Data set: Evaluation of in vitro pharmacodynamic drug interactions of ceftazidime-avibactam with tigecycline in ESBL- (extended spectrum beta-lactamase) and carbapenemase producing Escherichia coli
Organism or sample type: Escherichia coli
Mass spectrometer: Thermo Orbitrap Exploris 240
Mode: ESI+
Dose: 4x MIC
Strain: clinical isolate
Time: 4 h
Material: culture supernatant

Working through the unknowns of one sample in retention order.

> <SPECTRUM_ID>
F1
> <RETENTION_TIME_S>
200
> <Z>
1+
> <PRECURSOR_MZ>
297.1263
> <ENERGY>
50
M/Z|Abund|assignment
120.081|999|C8H10N+ (C6H11NO3S lost)
103.054|85|C8H7+ (C6H14N2O3S lost)
56.049|59|C3H6N+
104.053|48|C4H10NS+ (C10H11NO3 lost)
61.011|37|
150.058|32|
93.070|23|
133.032|21|
110.071|18|
91.054|12|
Result: Likely H-Phe-Met-OH, CSCCC(NC(=O)C(N)Cc1ccccc1)C(=O)O or a close isomer (C14H20N2O3S, [M+H]+). Confidence 0.84.
Structure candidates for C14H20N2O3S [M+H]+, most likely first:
  0.84 H-Phe-Met-OH, CSCCC(NC(=O)C(N)Cc1ccccc1)C(=O)O
  0.16 other

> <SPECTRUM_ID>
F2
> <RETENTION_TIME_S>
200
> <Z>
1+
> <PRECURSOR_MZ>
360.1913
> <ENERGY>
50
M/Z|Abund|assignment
70.065|999|C4H8N+
263.139|143|C14H19N2O3+ (C5H7NO lost)
86.096|135|C5H12N+
72.081|50|C4H10N+
120.081|41|C8H10N+
98.060|38|
97.028|30|
84.044|27|
166.086|25|
167.090|23|
116.070|19|
215.139|19|
217.133|18|
69.070|15|
102.055|14|
91.054|13|
126.055|12|
71.068|12|
197.129|12|
185.165|11|
Result: Likely Pro-Pro-Phe, O=C(O)C(Cc1ccccc1)NC(=O)C1CCCN1C(=O)C1CCCN1 or a close isomer (C19H25N3O4, [M+H]+). Confidence 0.73.
Structure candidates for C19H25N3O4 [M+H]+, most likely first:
  0.73 Pro-Pro-Phe, O=C(O)C(Cc1ccccc1)NC(=O)C1CCCN1C(=O)C1CCCN1
  0.27 other

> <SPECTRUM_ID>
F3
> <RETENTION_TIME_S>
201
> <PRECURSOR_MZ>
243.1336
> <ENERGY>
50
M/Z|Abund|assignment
226.163|999|
84.081|664|C5H10N+ (C6H9NO4 lost)
86.096|579|C5H12N+ (C6H7NO4 lost)
98.060|537|C5H8NO+ (C6H11NO3 lost)
98.096|506|C6H12N+ (C5H7NO4 lost)
70.065|421|C4H8N+ (C7H11NO4 lost)
84.044|314|C4H6NO+ (C7H13NO3 lost)
198.167|253|
142.106|249|
85.040|227|C3H5N2O+ (C8H14O3 lost)
85.084|191|
87.100|167|
141.102|158|C7H13N2O+ (C4H6O3 lost)
113.107|151|C6H13N2+ (C5H6O4 lost)
112.076|137|C6H10NO+ (C5H9NO3 lost)
153.147|121|
69.070|115|C5H9+ (C6H10N2O4 lost)
114.111|110|
126.055|102|C6H8NO2+ (C5H11NO2 lost)
113.079|96|
86.060|71|C4H8NO+ (C7H11NO3 lost)
86.043|67|
56.050|65|C3H6N+ (C8H13NO4 lost)
70.073|62|
197.092|62|C9H13N2O3+ (C2H6O lost)
96.081|58|C6H10N+ (C5H9NO4 lost)
63.075|52|
197.128|51|C10H17N2O2+ (CH2O2 lost)
Result: C11H19N2O4+; most likely C11H18N2O4 as [M+H]+. No structure assigned. Class: Carboxylic acids and derivatives. Confidence 0.75. The spectrum may be mixed.

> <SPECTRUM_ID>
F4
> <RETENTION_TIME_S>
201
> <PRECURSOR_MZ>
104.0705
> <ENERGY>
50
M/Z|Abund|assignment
60.081|999|C3H10N+ (CO2 lost)
45.033|320|C2H5O+ (C2H5NO lost)
58.065|106|C3H8N+ (CH2O2 lost)
59.073|52|
42.034|31|
44.049|26|
Result: C4H10NO2+; most likely C4H9NO2 as [M+H]+. No structure assigned. Confidence 0.72. The spectrum may be mixed.

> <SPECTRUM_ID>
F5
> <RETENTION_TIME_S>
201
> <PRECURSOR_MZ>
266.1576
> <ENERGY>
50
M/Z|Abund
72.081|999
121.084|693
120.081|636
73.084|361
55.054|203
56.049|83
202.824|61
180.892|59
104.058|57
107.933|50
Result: Ion formula probably C14H21N2O3+. The selected precursor is its M+1 isotope peak. Confidence 0.81.

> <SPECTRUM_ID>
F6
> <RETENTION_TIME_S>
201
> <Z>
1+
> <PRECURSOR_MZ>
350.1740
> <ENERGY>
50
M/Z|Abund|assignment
173.128|999|C8H17N2O2+ (C6H11NO3S lost)
72.081|720|C4H10N+
74.060|531|C3H8NO+
253.152|269|
101.071|239|C4H9N2O+
120.081|230|C8H10N+
138.052|219|
56.050|215|C3H6N+
128.107|187|C7H14NO+
55.054|109|C4H7+
110.096|97|C7H12N+
129.102|95|C6H13N2O+
84.044|83|C4H6NO+
86.097|72|C5H12N+
58.065|64|C3H8N+
Result: [M+H]+ of C14H27N3O5S; a weak lead is Thr-Val-Met, CSCCC(NC(=O)C(NC(=O)C(N)C(C)O)C(C)C)C(=O)O or something close to it. Confidence 0.66.
Structure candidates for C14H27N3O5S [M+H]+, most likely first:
  0.66 Thr-Val-Met, CSCCC(NC(=O)C(NC(=O)C(N)C(C)O)C(C)C)C(=O)O
  0.05 Val-Thr-Met, CSCCC(NC(=O)C(NC(=O)C(N)C(C)C)C(C)O)C(=O)O
  0.29 other

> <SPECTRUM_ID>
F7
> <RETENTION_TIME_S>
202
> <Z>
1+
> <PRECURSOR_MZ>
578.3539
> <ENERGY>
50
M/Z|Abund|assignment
70.065|999|C4H8N+
86.097|187|C5H12N+
120.081|181|C8H10N+
127.889|141|
153.169|141|
339.682|129|
Result: Ion formula probably C27H49N5NaO7+. Another ion of the same compound would help confirm this. Confidence 0.53.

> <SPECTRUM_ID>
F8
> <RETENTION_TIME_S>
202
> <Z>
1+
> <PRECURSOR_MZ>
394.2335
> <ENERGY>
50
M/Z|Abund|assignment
86.096|999|C5H12N+
72.081|870|C4H10N+
136.075|270|C8H10NO+
185.165|264|C10H21N2O+
55.054|64|C4H7+
70.065|57|C4H8N+
119.048|41|C8H7O+
66.040|40|
182.082|40|
91.054|39|
144.066|33|
56.946|32|
102.063|31|
87.964|27|
Result: [M+H]+ of C20H31N3O5; a weak lead is Leu-Val-Tyr, CC(C)CC(N)C(=O)NC(C(=O)NC(Cc1ccc(O)cc1)C(=O)O)C(C)C or something close to it. Confidence 0.52.
Structure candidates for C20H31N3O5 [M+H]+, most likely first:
  0.41 Leu-Val-Tyr, CC(C)CC(N)C(=O)NC(C(=O)NC(Cc1ccc(O)cc1)C(=O)O)C(C)C
  0.12 Ile-Val-Tyr, CCC(C)C(N)C(=O)NC(C(=O)NC(Cc1ccc(O)cc1)C(=O)O)C(C)C
  0.47 other

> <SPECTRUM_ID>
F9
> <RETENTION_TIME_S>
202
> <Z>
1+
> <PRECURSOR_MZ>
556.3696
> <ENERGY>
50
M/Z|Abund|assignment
70.065|999|C4H8N+
86.096|656|C5H12N+
72.081|308|C4H10N+
347.017|142|
116.071|141|C5H10NO2+
216.906|125|
Result: Ion formula probably C27H50N5O7+. Confidence 0.57.

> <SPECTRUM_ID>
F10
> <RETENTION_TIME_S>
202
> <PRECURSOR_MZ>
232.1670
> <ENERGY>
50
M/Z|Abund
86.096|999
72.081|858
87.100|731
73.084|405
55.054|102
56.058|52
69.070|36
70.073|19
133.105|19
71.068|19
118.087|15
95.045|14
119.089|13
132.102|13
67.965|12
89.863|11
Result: By mass alone: 86.096 C5H12N+, 72.081 C4H10N+, 55.054 C4H7+. Possible markers: 86.096 (leucine or isoleucine immonium). The spectrum may be mixed.

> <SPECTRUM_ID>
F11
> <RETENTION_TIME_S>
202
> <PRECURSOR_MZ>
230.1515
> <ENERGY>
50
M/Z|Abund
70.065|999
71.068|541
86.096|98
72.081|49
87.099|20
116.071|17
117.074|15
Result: By mass alone: 86.096 C5H12N+, 70.065 C4H8N+. Possible markers: 70.065 (proline immonium). The spectrum may be mixed.

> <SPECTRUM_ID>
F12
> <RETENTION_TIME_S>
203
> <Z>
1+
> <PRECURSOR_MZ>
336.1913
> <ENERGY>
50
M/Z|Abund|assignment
120.081|999|C8H10N+
72.081|421|C4H10N+
219.149|113|C13H19N2O+ (C4H7NO3 lost)
103.054|35|
55.054|30|
189.123|15|
93.070|12|
Result: C17H26N3O4+; most likely C17H25N3O4 as [M+H]+. No structure assigned. Confidence 1.00.
Structure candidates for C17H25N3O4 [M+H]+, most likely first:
  0.30 Phe-Val-Ala, CC(NC(=O)C(NC(=O)C(N)Cc1ccccc1)C(C)C)C(=O)O
  0.09 Val-Phe-Ala, CC(NC(=O)C(Cc1ccccc1)NC(=O)C(N)C(C)C)C(=O)O
  0.04 Val-Ala-Phe, CC(NC(=O)C(N)C(C)C)C(=O)NC(Cc1ccccc1)C(=O)O
  0.57 other

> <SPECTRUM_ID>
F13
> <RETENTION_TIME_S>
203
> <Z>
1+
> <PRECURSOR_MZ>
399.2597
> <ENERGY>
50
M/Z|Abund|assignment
70.065|999|C4H8N+
229.155|210|C11H21N2O3+ (C8H14N2O2 lost)
72.081|132|C4H10N+
143.118|54|C7H15N2O+
183.149|36|
86.097|32|
335.289|22|
182.119|21|
Result: [M+H]+ of C19H34N4O5; a weak lead is CCC(C)C(NC(=O)C1CCCN1C(=O)C(NC(=O)C(C)N)C(C)C)C(=O)O or something close to it. Confidence 0.52.
Structure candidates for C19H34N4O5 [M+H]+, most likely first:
  0.30 CCC(C)C(NC(=O)C1CCCN1C(=O)C(NC(=O)C(C)N)C(C)C)C(=O)O
  0.03 CC(C)CC(NC(=O)C1CCCN1C(=O)C(NC(=O)C(C)N)C(C)C)C(=O)O (in silico)
  0.67 other

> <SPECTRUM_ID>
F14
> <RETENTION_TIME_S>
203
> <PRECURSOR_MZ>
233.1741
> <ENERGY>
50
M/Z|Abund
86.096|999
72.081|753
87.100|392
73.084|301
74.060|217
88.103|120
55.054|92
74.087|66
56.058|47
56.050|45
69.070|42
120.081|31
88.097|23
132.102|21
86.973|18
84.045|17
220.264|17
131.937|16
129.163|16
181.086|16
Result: By mass alone: 86.096 C5H12N+, 72.081 C4H10N+, 55.054 C4H7+. Possible markers: 86.096 (leucine or isoleucine immonium). The spectrum may be mixed.

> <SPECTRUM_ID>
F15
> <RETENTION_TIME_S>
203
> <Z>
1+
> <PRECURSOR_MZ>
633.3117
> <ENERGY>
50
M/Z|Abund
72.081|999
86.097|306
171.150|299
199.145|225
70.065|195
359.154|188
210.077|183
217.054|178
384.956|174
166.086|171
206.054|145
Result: By mass alone: 171.150 C9H19N2O+, 86.097 C5H12N+, 72.081 C4H10N+, 70.065 C4H8N+. Possible markers: 86.097 (leucine or isoleucine immonium), 70.065 (proline immonium).

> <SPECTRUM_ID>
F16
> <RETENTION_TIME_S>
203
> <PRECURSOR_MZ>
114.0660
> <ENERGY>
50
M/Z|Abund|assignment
44.049|999|C2H6N+ (C2H2N2O lost)
114.066|631|precursor
86.072|86|C3H8N3+ (CO lost)
68.049|75|
66.048|30|
Result: [M+H]+ of C4H7N3O, probably Creatinine, CN1CC(=O)NC1=N. Confidence 0.85.
Structure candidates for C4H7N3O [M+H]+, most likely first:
  0.85 Creatinine, CN1CC(=O)NC1=N
  0.15 other
